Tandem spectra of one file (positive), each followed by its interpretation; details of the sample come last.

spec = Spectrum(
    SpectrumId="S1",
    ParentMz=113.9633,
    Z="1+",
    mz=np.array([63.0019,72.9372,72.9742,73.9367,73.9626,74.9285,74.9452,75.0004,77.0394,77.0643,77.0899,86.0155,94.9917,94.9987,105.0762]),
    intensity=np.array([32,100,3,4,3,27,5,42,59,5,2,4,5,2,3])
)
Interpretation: Reads as inorganic or metal-containing ion. This scan alone may not settle the call. Retention time: 9.2 min.

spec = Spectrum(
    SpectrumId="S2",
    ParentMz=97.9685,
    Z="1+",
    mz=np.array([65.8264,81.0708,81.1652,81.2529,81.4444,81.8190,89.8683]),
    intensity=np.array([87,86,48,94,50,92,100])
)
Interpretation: Reads as inorganic or metal-containing ion. This scan alone may not settle the call. Retention time: 9.1 min.

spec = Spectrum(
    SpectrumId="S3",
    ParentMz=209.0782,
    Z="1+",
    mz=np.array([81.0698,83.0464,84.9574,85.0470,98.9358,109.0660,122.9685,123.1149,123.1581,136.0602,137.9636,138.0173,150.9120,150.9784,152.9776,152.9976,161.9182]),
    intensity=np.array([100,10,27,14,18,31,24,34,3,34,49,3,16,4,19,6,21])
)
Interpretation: Composition C9H14NaO4+; not identified further. This ion alone may not settle the call. Some main peaks are unassigned, so the spectrum may be mixed. Retention time: 9.1 min.

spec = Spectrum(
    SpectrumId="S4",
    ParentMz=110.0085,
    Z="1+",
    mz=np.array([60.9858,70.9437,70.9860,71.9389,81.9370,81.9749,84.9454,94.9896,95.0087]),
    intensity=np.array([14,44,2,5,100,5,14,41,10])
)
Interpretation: Reads as inorganic or metal-containing ion. Retention time: 9.2 min.

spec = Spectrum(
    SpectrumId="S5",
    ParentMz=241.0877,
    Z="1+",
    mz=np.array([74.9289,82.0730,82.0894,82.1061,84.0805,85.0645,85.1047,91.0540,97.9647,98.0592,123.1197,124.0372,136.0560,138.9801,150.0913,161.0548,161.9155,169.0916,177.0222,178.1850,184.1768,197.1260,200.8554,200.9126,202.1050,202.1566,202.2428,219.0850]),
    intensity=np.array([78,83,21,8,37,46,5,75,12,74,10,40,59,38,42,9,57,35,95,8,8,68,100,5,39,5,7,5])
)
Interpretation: Not annotated. Retention time: 9.2 min.

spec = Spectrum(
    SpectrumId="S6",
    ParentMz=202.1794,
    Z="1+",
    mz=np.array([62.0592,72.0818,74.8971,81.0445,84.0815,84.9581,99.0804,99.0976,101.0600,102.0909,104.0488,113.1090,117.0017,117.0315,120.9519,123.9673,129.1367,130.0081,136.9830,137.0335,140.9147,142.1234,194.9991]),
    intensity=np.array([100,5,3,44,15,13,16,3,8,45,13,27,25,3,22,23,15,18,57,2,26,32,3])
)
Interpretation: Likely formula C11H23NO2 ([M+H]+, ion C11H24NO2+). Some main peaks are unassigned, so the spectrum may be mixed. Retention time: 9.1 min.

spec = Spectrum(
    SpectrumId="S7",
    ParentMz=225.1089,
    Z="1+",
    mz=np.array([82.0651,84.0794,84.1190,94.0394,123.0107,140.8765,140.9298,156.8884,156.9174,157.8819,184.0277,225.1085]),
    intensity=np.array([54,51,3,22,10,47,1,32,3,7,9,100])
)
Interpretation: Unknown. Retention time: 9.3 min.

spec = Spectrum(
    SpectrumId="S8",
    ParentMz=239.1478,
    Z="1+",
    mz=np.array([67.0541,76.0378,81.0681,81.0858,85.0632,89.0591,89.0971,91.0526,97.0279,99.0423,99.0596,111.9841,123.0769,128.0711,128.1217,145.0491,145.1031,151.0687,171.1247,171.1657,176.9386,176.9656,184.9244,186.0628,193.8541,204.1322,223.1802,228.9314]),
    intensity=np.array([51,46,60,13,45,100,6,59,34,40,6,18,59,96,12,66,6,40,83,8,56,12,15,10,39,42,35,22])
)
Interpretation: No annotation. Retention time: 9.2 min.

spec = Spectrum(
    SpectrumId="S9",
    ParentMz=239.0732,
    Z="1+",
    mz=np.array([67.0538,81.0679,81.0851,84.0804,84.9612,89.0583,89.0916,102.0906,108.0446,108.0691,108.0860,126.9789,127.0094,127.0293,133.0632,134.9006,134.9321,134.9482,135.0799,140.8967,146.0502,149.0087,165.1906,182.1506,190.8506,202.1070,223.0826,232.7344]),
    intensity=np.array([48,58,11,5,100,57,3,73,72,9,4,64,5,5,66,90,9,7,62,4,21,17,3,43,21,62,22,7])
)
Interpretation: No confident match or formula. Retention time: 9.1 min.

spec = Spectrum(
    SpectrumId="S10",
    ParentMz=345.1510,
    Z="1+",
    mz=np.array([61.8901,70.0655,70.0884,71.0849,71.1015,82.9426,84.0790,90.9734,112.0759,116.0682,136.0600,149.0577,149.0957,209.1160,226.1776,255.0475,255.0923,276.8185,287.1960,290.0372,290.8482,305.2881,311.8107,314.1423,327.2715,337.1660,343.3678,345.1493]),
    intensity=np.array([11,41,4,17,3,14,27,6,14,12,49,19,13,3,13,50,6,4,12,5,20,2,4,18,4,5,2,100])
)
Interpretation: No annotation. Retention time: 9.1 min.

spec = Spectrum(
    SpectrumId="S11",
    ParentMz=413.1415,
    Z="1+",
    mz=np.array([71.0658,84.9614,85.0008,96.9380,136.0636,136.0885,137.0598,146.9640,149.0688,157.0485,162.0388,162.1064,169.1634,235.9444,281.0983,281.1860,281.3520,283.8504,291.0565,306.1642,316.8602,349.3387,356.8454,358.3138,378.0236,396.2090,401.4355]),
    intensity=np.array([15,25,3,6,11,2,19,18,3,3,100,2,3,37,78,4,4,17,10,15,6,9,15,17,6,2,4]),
    assignment=["","","","","C7H8N2O+•","","C8H9O2+","","","","C5H8NO5+","","","","C10H13N6O4+","","","","C8H11N4O8+","","","","","","","",""]
)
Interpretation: [M+H]+ of C15H20N6O8; best candidate, uncertain: N6-Threonylcarbamoyladenosine, CC(O)C(NC(=O)Nc1ncnc2c1ncn2C1OC(CO)C(O)C1O)C(=O)O. Retention time: 9.2 min.
Ranked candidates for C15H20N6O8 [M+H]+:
N6-Threonylcarbamoyladenosine, CC(O)C(NC(=O)Nc1ncnc2c1ncn2C1OC(CO)C(O)C1O)C(=O)O: 0.63
CC(O)C(NC(=O)Nc1ncnc2c1ncn2C1(CO)OCC(O)C1O)C(=O)O: 0.07
CC(O)C(NC(=O)Nc1nc2cncnc2n1C1OC(CO)C(O)C1O)C(=O)O: 0.04
CC(O)C(NC(=O)Nc1ncnc2c1ncn2C1(O)COC(CO)C1O)C(=O)O: 0.03
not listed: 0.23

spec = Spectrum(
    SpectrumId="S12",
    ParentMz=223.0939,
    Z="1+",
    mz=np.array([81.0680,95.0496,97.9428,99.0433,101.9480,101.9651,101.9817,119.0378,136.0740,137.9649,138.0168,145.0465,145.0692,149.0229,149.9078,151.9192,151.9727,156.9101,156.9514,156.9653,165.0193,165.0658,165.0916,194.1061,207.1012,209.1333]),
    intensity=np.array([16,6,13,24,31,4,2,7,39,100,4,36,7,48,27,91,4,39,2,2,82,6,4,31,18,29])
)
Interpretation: Tentative composition C10H16NaO4+. This spectrum alone may not be enough to confirm it. Some main peaks are unassigned, so the spectrum may be mixed. Retention time: 9.2 min.

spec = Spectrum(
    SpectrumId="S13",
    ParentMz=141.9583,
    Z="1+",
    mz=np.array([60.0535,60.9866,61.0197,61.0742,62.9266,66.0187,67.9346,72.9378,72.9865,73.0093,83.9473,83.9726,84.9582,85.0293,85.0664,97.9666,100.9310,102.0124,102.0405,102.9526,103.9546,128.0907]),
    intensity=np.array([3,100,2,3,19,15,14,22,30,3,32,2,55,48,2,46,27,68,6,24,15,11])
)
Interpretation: Reads as inorganic or metal-containing ion. Retention time: 9.0 min.

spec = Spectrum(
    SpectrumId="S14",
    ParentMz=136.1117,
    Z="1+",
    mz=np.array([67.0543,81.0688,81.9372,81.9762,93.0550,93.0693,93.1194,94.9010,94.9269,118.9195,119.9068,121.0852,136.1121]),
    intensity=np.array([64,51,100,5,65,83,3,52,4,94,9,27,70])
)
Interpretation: Tentative composition C9H14N+. Some main peaks are unassigned, so the spectrum may be mixed. Retention time: 9.2 min.

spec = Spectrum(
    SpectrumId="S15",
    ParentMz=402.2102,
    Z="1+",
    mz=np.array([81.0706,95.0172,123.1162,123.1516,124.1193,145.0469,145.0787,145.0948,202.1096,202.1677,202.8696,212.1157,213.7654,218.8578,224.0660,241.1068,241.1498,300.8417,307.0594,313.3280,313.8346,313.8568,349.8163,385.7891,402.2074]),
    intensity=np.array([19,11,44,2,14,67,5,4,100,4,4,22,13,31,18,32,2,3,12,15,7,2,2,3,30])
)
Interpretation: Composition C19H32NO8+; not identified further. This scan alone may not settle the call. Some main peaks are unassigned, so the spectrum may be mixed. Retention time: 9.2 min.

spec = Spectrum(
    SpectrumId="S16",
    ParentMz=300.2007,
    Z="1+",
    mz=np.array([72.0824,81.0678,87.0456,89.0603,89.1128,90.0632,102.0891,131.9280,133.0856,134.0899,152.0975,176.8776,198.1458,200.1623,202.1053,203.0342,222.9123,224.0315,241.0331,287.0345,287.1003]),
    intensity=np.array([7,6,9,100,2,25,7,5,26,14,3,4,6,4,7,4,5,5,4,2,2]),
    assignment=["","","","C4H9O2+ (*CCOCCO)","","","","","C6H13O3+ (*CCOCCOCCO)","","","","","","","","","","","",""]
)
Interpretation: Likely Hexaethylene glycol, OCCOCCOCCOCCOCCOCCO (C12H26O7, [M+NH4]+). Class: Organooxygen compounds. This scan alone may not settle the call. Retention time: 9.3 min.
Ranked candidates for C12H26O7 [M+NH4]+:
Hexaethylene glycol, OCCOCCOCCOCCOCCOCCO: 0.83
not listed: 0.17

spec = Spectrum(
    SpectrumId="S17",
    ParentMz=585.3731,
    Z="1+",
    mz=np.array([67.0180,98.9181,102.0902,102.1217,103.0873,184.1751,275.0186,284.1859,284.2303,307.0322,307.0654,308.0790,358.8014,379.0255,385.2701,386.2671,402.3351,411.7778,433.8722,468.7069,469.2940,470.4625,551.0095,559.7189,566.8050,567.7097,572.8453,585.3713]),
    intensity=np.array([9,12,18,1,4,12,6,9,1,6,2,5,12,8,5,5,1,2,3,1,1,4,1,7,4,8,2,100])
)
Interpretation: Unassigned. Retention time: 9.4 min.

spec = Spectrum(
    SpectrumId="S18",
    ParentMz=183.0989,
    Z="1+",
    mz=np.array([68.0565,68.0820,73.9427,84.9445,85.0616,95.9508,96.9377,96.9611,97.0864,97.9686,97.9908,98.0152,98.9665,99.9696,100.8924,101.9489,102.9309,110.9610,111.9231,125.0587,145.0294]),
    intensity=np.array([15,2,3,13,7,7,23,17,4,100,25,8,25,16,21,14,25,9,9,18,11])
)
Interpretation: Reads as inorganic or metal-containing ion. This scan alone may not settle the call. Retention time: 9.3 min.

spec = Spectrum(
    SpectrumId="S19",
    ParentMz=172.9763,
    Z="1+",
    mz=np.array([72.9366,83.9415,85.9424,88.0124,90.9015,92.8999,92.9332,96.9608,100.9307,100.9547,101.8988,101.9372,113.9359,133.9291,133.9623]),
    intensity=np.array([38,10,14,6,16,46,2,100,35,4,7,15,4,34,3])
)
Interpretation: Reads as inorganic or metal-containing ion. Retention time: 9.1 min.

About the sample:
Source: Homo sapiens
Acquired on: 6540 Q-TOF LC/MS
Time: 16 h
Treatment: IL-12/IL-18 plus anti-CD3/CD28
Material: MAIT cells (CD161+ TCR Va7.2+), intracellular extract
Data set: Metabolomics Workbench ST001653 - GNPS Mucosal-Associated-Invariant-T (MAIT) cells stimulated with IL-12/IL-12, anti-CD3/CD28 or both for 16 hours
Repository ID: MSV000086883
